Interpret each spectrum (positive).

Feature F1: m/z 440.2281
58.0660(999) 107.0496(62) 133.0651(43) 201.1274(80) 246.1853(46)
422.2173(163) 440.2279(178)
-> Tentatively CN(C)CC(c1ccc(OC2OC(C(=O)O)C(O)C(O)C2O)cc1)C1(O)CCCCC1 or a related isomer (C22H33NO8, [M+H]+). Likely class: Organooxygen compounds. Retention time: 97 s.
Candidates for C22H33NO8 [M+H]+, with the chance of each: 0.68 CN(C)CC(c1ccc(OC2OC(C(=O)O)C(O)C(O)C2O)cc1)C1(O)CCCCC1 | 0.32 none of these
Peak formulas, by exact mass: 440.2279 C22H34NO8+ precursor | 422.2173 C22H32NO7+ | 246.1853 C16H24NO+ | 201.1274 C14H17O+ | 133.0651 C9H9O+ | 107.0496 C7H7O+ | 58.0660 C3H8N+

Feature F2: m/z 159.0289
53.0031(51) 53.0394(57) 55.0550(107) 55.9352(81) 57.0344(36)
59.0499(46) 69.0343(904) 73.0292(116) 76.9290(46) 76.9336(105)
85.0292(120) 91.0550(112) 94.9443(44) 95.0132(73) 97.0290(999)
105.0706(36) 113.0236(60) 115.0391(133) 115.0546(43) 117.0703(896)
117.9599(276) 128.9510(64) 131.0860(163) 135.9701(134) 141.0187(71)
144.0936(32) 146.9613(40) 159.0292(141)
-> Tentative composition C6H7O5+. This spectrum alone may not be enough to confirm it. Retention time: 197 s.
Candidates for C6H6O5 [M+H]+, with the chance of each: 0.09 O=c1cc(O)oc(CO)c1O (in silico) | 0.05 2-(hydroxymethyl)oxane-3,4,5-trione, O=C1COC(CO)C(=O)C1=O | 0.86 none of these
Peak formulas, by exact mass: 159.0292 C6H7O5+ precursor | 141.0187 C6H5O4+ | 115.0391 C5H7O3+ | 113.0236 C5H5O3+ | 97.0290 C5H5O2+ | 95.0132 C5H3O2+ | 85.0292 C4H5O2+ | 73.0292 C3H5O2+ | 69.0343 C4H5O+ | 59.0499 C3H7O+ | 53.0394 C4H5+ | 53.0031 C3HO+

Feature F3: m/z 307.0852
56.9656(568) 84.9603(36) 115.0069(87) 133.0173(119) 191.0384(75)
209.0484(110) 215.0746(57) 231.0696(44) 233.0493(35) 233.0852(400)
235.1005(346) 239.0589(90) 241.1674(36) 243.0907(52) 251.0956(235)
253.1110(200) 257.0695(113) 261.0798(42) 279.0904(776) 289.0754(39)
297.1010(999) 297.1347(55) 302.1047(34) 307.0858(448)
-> Probably not a sample metabolite as such: calcium adduct ion, CaC14H19O5+. Retention time: 224 s.

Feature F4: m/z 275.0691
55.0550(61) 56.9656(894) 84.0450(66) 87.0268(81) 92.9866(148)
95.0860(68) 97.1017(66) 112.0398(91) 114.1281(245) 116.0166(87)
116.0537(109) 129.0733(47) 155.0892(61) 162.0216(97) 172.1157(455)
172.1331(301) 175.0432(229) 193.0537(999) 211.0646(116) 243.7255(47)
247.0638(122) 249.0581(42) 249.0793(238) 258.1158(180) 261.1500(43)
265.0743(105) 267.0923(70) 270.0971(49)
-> Small ions: 112.0398 C5H6NO2+, 97.1017 C7H13+, 95.0860 C7H11+, 84.0450 C4H6NO+. Retention time: 231 s.

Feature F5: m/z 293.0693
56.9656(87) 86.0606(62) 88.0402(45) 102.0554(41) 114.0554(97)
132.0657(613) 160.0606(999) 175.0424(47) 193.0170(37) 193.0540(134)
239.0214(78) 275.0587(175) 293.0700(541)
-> Mass differences fit H2O to 275.0587. Small ions: 114.0554 C5H8NO2+, 86.0606 C4H8NO+. Retention time: 232 s.

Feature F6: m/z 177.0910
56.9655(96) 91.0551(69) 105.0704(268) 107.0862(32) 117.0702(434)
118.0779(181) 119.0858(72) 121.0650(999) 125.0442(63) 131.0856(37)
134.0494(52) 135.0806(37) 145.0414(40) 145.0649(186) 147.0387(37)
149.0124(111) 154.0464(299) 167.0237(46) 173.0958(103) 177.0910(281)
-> C11H13O2+; most likely C11H12O2 as [M+H]+. No structure assigned. Retention time: 277 s.
Candidates for C11H12O2 [M+H]+, with the chance of each: 0.05 7-Methoxy-3,4-dihydro-1(2H)-naphthalenone, COc1ccc2c(c1)C(=O)CCC2 | 0.05 3-(4-methoxyphenyl)-2-methylprop-2-enal, COc1ccc(C=C(C)C=O)cc1 | 0.90 none of these
Peak formulas, by exact mass: 177.0910 C11H13O2+ precursor | 145.0649 C10H9O+ | 121.0650 C8H9O+ | 119.0858 C9H11+ | 118.0779 C9H10+• | 117.0702 C9H9+ | 105.0704 C8H9+ | 91.0551 C7H7+

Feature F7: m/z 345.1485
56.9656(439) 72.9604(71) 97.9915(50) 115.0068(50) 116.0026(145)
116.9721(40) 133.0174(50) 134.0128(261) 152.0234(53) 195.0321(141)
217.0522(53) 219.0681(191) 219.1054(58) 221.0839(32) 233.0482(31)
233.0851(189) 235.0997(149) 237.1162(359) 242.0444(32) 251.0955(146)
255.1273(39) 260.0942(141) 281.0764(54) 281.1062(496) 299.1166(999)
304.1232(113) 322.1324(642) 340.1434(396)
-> Probably not a sample metabolite as such: calcium adduct ion, CaC17H25N2O3+. Retention time: 337 s.

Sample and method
Source: Homo sapiens
Instrument: Q Exactive
Study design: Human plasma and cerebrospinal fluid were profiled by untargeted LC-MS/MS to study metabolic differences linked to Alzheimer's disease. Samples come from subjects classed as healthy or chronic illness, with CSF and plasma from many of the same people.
Material: blood plasma
Clinical group: Alzheimer's disease or chronic illness
Method: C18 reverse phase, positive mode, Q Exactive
Extract: methanol-water (4:1)
Title: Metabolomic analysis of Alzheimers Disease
